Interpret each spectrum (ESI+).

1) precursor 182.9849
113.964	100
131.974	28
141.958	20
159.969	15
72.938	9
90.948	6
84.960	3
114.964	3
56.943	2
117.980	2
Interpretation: Likely inorganic or metal-containing ion. RT 159 s.

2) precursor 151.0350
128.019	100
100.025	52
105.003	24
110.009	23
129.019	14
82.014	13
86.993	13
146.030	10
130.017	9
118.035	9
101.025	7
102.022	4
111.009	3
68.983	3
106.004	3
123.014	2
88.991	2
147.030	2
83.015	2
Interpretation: Reads as magnesium adduct ion (MgC5H7N2O2+). RT 139 s.

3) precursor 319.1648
85.029	100	C4H5O2+
130.065	77	C9H8N+
319.165	75	precursor
176.070	21	C10H10NO2+
260.091	13	C14H14NO4+ (loss of C3H9N)
60.081	12	C3H10N+
80.948	10
184.889	9
131.068	8
177.858	7
86.032	6
94.125	6
149.023	6	C8H5O3+
182.070	6
90.977	5
177.176	5
50.078	3
Interpretation: Tentatively C[N+](C)(C)CC(CC(=O)[O-])OC(=O)Cc1c[nH]c2ccccc12 (C17H22N2O4, [M+H]+). RT 154 s.
Structure candidates for C17H22N2O4 [M+H]+, most likely first: C[N+](C)(C)CC(CC(=O)[O-])OC(=O)Cc1c[nH]c2ccccc12: 0.60; something else: 0.40

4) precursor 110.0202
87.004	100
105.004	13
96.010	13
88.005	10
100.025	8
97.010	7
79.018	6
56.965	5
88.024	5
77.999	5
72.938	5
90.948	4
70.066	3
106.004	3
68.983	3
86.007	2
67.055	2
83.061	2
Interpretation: Reads as magnesium adduct ion (MgC2H4N3O+). RT 153 s.

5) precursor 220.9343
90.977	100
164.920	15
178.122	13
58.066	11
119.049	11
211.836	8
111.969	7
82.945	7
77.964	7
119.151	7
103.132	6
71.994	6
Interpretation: Likely inorganic or metal-containing ion. A better scan would help confirm this. RT 159 s.

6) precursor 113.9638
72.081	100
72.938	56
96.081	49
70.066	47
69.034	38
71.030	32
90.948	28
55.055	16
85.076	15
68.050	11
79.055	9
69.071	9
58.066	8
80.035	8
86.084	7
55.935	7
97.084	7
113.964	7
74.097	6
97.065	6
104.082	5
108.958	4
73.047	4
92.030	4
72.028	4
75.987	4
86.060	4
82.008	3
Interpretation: No confident formula. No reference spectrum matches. RT 163 s.

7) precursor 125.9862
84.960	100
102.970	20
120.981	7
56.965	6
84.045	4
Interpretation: Reads as calcium adduct ion (CaC3H4NO2+). RT 155 s.

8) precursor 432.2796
89.060	100	C4H9O2+
133.086	59	C6H13O3+
177.112	12	C8H17O4+
415.253	8	C18H39O10+ (loss of NH3)
87.044	5	C4H7O2+
90.063	5
134.089	4
416.256	2
Interpretation: Likely Nonaethylene glycol, OCCOCCOCCOCCOCCOCCOCCOCCOCCO (C18H38O10, [M+NH4]+). RT 148 s.
Structure candidates for C18H38O10 [M+NH4]+, most likely first: Nonaethylene glycol, OCCOCCOCCOCCOCCOCCOCCOCCOCCO: 0.88; something else: 0.12

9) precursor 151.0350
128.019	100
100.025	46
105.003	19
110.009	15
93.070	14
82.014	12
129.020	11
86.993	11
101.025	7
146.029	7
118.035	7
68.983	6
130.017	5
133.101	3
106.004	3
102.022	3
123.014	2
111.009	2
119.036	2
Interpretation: Reads as magnesium adduct ion (MgC5H7N2O2+). RT 160 s.

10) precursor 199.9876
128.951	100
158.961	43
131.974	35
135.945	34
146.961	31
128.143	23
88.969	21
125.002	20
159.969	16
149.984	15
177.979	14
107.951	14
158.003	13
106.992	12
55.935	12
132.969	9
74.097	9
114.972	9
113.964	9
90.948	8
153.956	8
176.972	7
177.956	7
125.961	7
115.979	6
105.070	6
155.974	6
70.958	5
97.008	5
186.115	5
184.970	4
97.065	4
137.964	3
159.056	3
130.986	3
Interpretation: Likely inorganic or metal-containing ion. RT 137 s.

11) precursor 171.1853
100.112	100	C6H14N+ (loss of C4H9N)
109.101	31
148.977	23
142.146	23
130.966	17
67.055	14	C5H7+
128.143	8	C8H18N+ (loss of C2H5N)
89.071	8
171.185	8	precursor
101.116	7
72.045	7
149.940	6
107.951	6
71.050	5
89.940	5
72.081	5	C4H10N+ (loss of C6H13N)
155.106	5
88.953	4
83.086	4
130.008	4
111.080	4
113.107	4
149.961	4
95.086	3
86.097	3
97.065	3
81.070	3
69.070	3
148.018	3
125.961	3
97.008	2
150.014	2
55.055	2
131.930	2
93.070	2
Interpretation: Ion C10H23N2+, likely [M+H]+ of C10H22N2; structure open. RT 150 s.

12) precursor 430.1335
177.054	100	C10H9O3+
237.075	80	C12H13O5+
90.977	61
158.964	49
226.951	26
178.058	15
238.079	12
80.948	10
141.018	10	C6H5O4+
114.848	9
252.811	8
420.714	7
233.905	7
54.005	7
113.062	7
99.907	7
76.991	6
51.080	6
Interpretation: Ion formula probably C18H24NO11+. RT 158 s.

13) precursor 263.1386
70.066	100	C4H8N+
263.139	19	precursor
128.953	18
80.948	13
169.086	6	C9H13O3+ (loss of C5H6N2)
82.945	6
101.060	6	C5H9O2+
164.920	4
90.977	4
123.081	4
234.188	3
194.925	3
203.073	3
71.069	3
53.021	3
Interpretation: [M+H]+ of C14H18N2O3; probably Prolylyphenylalanine, O=C(O)C(Cc1ccccc1)NC(=O)C1CCCN1 or a near isomer. RT 139 s.
Structure candidates for C14H18N2O3 [M+H]+, most likely first: Prolylyphenylalanine, O=C(O)C(Cc1ccccc1)NC(=O)C1CCCN1: 0.75; something else: 0.25

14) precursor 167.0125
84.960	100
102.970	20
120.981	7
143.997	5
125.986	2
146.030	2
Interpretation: Likely inorganic or metal-containing ion. RT 160 s.

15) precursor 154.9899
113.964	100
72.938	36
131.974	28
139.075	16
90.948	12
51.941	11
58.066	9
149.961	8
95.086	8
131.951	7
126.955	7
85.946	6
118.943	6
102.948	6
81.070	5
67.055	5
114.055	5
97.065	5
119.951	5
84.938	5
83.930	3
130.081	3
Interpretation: Likely inorganic or metal-containing ion. RT 136 s.

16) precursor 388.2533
89.060	100	C4H9O2+
133.086	63	C6H13O3+
371.227	16	C16H35O9+ (loss of NH3)
177.112	15	C8H17O4+
134.089	5
90.063	5
87.044	4
372.230	4
283.174	2
Interpretation: Likely Octaethylene glycol, OCCOCCOCCOCCOCCOCCOCCOCCO (C16H34O9, [M+NH4]+). RT 141 s.
Structure candidates for C16H34O9 [M+NH4]+, most likely first: Octaethylene glycol, OCCOCCOCCOCCOCCOCCOCCOCCO: 0.90; something else: 0.10

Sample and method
Organism: Homo sapiens
Instrument: Q Exactive
Sample metadata: material: blood plasma
Data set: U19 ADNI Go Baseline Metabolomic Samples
